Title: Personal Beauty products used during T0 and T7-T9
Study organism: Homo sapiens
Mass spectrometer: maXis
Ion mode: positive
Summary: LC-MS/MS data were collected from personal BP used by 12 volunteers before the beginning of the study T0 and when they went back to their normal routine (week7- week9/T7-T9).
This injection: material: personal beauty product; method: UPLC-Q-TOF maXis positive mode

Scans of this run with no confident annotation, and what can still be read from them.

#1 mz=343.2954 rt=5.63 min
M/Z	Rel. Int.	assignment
155.142	79	C10H19O+
183.176	56
184.179	48
189.048	73
197.072	36
199.167	45	C12H23O2+
240.232	999	C15H30NO+
240.773	26
241.202	19
241.236	231
242.139	36
246.243	21
249.981	77
259.093	59
260.927	34
268.261	52
281.096	43
307.109	51
315.100	46
324.088	45
341.186	73
341.697	48
343.295	182	precursor
Call: Best ion formula, uncertain: C19H39N2O3+. A better scan would help confirm this.

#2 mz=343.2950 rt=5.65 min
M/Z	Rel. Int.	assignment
105.032	79	C7H5O+
107.073	89
137.094	83
140.980	95
164.898	86
165.163	74	C12H21+
240.231	999	C15H30NO+
240.285	86
240.746	47
240.789	42
241.150	110
241.234	132
242.018	32
245.202	17
247.154	22
257.135	69
277.164	96
288.814	40
298.303	81
301.015	78
305.113	74
317.154	20
319.097	79
328.112	106
330.302	52
341.189	67
341.278	71
343.296	115	precursor
Call: Best ion formula, uncertain: C19H39N2O3+. Likely class: Carboxylic acids and derivatives.

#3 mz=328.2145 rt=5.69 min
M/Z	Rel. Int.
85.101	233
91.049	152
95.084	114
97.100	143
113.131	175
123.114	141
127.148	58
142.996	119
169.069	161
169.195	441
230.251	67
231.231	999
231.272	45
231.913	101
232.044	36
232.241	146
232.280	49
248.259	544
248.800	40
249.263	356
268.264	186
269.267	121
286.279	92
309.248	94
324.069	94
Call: Mass differences fit SO3 to 248.259. By mass alone: 169.195 C12H25+, 127.148 C9H19+, 113.131 C8H17+, 97.100 C7H13+, 85.101 C6H13+. Formula: undetermined. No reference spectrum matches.

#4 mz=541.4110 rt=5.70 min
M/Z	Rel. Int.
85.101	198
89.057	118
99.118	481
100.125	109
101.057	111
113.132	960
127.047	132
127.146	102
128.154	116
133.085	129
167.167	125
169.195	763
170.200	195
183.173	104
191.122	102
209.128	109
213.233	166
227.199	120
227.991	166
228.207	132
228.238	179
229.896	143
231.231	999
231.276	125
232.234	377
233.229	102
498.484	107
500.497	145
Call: By mass alone: 169.195 C12H25+, 113.132 C8H17+, 99.118 C7H15+, 85.101 C6H13+. Formula: undetermined. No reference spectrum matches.

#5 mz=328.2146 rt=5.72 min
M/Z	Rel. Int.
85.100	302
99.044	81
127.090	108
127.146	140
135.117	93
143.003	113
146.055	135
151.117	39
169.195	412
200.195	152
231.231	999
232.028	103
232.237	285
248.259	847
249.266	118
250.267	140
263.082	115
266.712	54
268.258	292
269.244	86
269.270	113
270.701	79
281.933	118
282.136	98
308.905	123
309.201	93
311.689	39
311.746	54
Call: Mass differences fit SO3 to 248.259. By mass alone: 169.195 C12H25+, 135.117 C10H15+, 85.100 C6H13+. Formula: undetermined. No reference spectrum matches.

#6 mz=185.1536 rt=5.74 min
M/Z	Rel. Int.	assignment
81.068	76
83.047	28
83.085	192	C6H11+
91.055	29
93.071	68	C7H9+ loss of C4H12O2
95.085	45	C7H11+ loss of C4H10O2
97.065	70	C6H9O+ loss of C5H12O
97.103	68
98.916	30
101.094	44
107.084	114	C8H11+ loss of C3H10O2
111.081	114	C7H11O+ loss of C4H10O
115.075	48	C6H11O2+ loss of C5H10
121.102	57	C9H13+ loss of C2H8O2
123.116	49	C9H15+ loss of C2H6O2
125.094	80
125.133	75	C9H17+ loss of C2H4O2
129.089	74	C7H13O2+ loss of C4H8
132.032	29
143.088	26
143.106	74	C8H15O2+ loss of C3H6
143.148	30
149.132	668	C11H17+ loss of 2 H2O
150.137	111
167.143	999	C11H19O+ loss of H2O
168.145	102
171.162	30
185.154	459	precursor
Call: [M+H]+ of C11H20O2; probably delta-Undecalactone, CCCCCCC1CCCC(=O)O1 or a near isomer. Likely class: Lactones.
Structure candidates for C11H20O2 [M+H]+, most likely first: delta-Undecalactone, CCCCCCC1CCCC(=O)O1, p=0.39; CCCCCCC1(C)CCC(=O)O1, p=0.07; something else, p=0.54

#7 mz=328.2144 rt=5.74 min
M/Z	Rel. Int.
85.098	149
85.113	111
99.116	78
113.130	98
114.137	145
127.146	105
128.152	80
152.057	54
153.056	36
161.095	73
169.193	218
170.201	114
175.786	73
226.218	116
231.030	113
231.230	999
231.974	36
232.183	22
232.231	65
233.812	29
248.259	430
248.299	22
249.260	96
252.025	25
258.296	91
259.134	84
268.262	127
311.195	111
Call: Mass differences fit SO3 to 248.259. By mass alone: 99.116 C7H15+. Formula: undetermined. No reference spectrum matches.

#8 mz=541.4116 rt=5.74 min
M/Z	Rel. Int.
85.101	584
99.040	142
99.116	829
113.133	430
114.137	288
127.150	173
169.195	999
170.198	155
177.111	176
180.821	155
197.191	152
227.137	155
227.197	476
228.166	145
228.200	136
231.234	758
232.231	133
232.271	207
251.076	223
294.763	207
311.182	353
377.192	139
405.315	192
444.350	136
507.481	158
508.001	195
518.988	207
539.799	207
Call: By mass alone: 169.195 C12H25+, 113.133 C8H17+, 99.116 C7H15+, 85.101 C6H13+. Formula: undetermined. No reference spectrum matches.

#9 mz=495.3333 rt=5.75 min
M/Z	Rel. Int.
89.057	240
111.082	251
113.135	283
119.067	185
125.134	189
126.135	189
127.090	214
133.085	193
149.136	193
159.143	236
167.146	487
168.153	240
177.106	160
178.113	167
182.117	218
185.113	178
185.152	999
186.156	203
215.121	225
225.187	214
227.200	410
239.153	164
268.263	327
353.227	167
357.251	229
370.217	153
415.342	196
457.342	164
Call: Best ion formula, uncertain: C26H48NaO7+. The call may need more than this one scan. Much of the strong signal is not assigned to this ion.

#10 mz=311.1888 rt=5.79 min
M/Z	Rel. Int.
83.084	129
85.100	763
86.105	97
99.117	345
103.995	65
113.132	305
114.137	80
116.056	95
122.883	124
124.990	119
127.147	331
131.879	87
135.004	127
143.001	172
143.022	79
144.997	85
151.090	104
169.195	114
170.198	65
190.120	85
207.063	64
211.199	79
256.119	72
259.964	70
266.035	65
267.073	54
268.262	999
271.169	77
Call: By mass alone: 169.195 C12H25+, 127.147 C9H19+, 113.132 C8H17+, 99.117 C7H15+, 85.100 C6H13+, 83.084 C6H11+. Formula: undetermined. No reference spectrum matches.

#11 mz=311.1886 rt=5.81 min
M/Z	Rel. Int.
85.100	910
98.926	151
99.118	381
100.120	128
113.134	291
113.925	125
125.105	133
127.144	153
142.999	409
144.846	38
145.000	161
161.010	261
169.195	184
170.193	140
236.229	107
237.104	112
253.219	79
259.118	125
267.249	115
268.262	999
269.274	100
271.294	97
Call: By mass alone: 169.195 C12H25+, 113.134 C8H17+, 99.118 C7H15+, 85.100 C6H13+. Formula: undetermined. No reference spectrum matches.

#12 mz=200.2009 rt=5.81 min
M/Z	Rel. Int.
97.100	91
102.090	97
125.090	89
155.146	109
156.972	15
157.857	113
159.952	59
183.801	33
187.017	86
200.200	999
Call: Best ion formula, uncertain: C12H26NO+.

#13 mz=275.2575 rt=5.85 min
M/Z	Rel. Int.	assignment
85.097	166
89.060	515
107.070	999	C4H11O3+
107.092	318
108.072	159
195.125	170
269.212	77
275.257	515	precursor
Call: [M+H]+ of C16H34O3; a weak lead is 2-(2-dodecoxyethoxy)ethanol, CCCCCCCCCCCCOCCOCCO or something close to it. A better scan would help confirm this.
Structure candidates for C16H34O3 [M+H]+, most likely first: 2-(2-dodecoxyethoxy)ethanol, CCCCCCCCCCCCOCCOCCO, p=0.52; something else, p=0.48

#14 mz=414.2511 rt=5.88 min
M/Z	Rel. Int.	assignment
85.103	20
89.059	62	C4H9O2+
107.071	999	C4H11O3+
108.073	74
113.132	18
116.146	25
127.148	37
152.975	18
160.070	21
160.099	36
169.192	27
187.028	365	C4H11O6S+
188.028	51
207.143	20
215.267	17
223.137	17
227.201	24
275.257	419	C16H35O3+
275.291	21
276.076	19
276.263	97
303.968	17
312.287	20
355.214	249	C16H35O6S+ loss of C2H5NO
356.220	110
357.211	23
389.143	18
393.173	19
Call: Likely formula C18H36O7S ([M+NH4]+, ion C18H40NO7S+).
Structure candidates for C18H36O7S [M+NH4]+, most likely first: CCCCCCCCCCCCOCCOCCOS(=O)(=O)OC(C)=O (in silico), p=0.16; something else, p=0.84

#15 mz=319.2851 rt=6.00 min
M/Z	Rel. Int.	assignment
87.046	71
87.916	34
88.928	34
89.060	766
90.063	84
90.873	32
91.065	50
97.097	69
98.026	45
99.116	146	C7H15+
107.072	115
110.988	34
113.128	215
127.146	44
127.166	52
128.152	69
132.837	93
133.086	561
133.108	77
150.841	42
151.097	999	C6H15O4+
152.101	116
169.194	123	C12H25+
213.229	137
257.245	100
258.249	54
275.274	55
319.283	422	precursor
Call: Best ion formula, uncertain: C18H39O4+. Another ion of the same compound would help confirm this.

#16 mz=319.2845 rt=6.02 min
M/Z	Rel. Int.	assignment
85.101	147	C6H13+
85.117	81
86.103	60
89.059	999
89.089	36
90.062	114
91.074	56	C4H11O2+
97.101	70	C7H13+
99.115	179
107.069	54	C4H11O3+
113.130	96
127.101	48
133.088	236
134.089	120
148.977	63
151.096	613	C6H15O4+
152.099	82
169.193	88
213.858	19
257.241	48
317.214	15
317.327	30
319.284	447	precursor
Call: Best ion formula, uncertain: C18H39O4+. Another ion of the same compound would help confirm this.

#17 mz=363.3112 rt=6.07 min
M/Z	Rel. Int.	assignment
78.088	24
83.088	22
85.101	48	C6H13+
89.059	494
91.071	22
99.117	29	C7H15+
107.071	68	C4H11O3+
113.133	37	C8H17+
117.089	35
127.147	27	C9H19+
130.154	22
133.086	272
133.109	56
134.087	29
151.096	45	C6H15O4+
169.194	50	C12H25+
177.112	212
178.117	37
195.123	430	C8H19O5+
196.126	69
213.224	55
227.199	44
257.246	137	C16H33O2+
258.248	37
301.276	22	C18H37O3+ loss of C2H6O2
319.284	43	C18H39O4+ loss of C2H4O
320.291	23
363.310	999	precursor
Call: [M+H]+ of C20H42O5; a weak lead is 3,6,9,12-Tetraoxatetracosan-1-ol, CCCCCCCCCCCCOCCOCCOCCOCCO or something close to it. Likely class: Organooxygen compounds.
Structure candidates for C20H42O5 [M+H]+, most likely first: 3,6,9,12-Tetraoxatetracosan-1-ol, CCCCCCCCCCCCOCCOCCOCCOCCO, p=0.41; something else, p=0.59

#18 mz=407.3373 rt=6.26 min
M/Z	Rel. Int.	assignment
85.106	121
89.059	431
90.062	75
99.118	126	C7H15+
100.123	104
113.128	84
133.086	648
151.093	78
177.111	266
178.113	84
179.805	90
205.012	84
214.230	82
227.202	92
228.193	87
233.227	94
239.148	687	C10H23O6+
240.154	73
241.147	99
248.049	94
257.250	82
301.273	78	C18H37O3+
302.282	111
354.713	102
363.123	102
363.301	66
385.142	80
407.338	999	precursor
Call: [M+H]+ of C22H46O6; a weak lead is Laureth-5, CCCCCCCCCCCCOCCOCCOCCOCCOCCO or something close to it. Likely class: Organooxygen compounds.
Structure candidates for C22H46O6 [M+H]+, most likely first: Laureth-5, CCCCCCCCCCCCOCCOCCOCCOCCOCCO, p=0.62; CCCCCCCCCC(C)COCCOCCOCCOCCOCCO, p=0.04; CCCCCCCC(C)CCCOCCOCCOCCOCCOCCO, p=0.03; CCCCCCCCC(C)CCOCCOCCOCCOCCOCCO, p=0.03; CCCCCCC(C)CCCCOCCOCCOCCOCCOCCO, p=0.03; something else, p=0.25

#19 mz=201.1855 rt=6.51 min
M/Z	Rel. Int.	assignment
83.050	41	C5H7O+
83.084	31	C6H11+
85.103	13
87.042	11
89.059	116
90.064	13
93.070	10	C7H9+
95.085	24	C7H11+
95.098	12
97.064	26	C6H9O+
97.101	18	C7H13+
97.991	18
101.059	42	C5H9O2+
103.075	107	C5H11O2+ loss of C7H14
104.075	27
109.100	20	C8H13+ loss of C4H12O2
110.104	19
111.080	14
117.091	35	C6H13O2+ loss of C6H12
118.091	11
123.118	14	C9H15+ loss of C3H10O2
131.106	43	C7H15O2+ loss of C5H10
133.978	9
139.148	15	C10H19+ loss of C2H6O2
163.146	14
179.109	16
181.157	17
201.186	999	precursor
Call: Likely formula C12H24O2 ([M+H]+, ion C12H25O2+). Likely class: Fatty Acyls.
Structure candidates for C12H24O2 [M+H]+, most likely first: Dodecanoic acid, CCCCCCCCCCCC(=O)O, p=0.30; something else, p=0.70
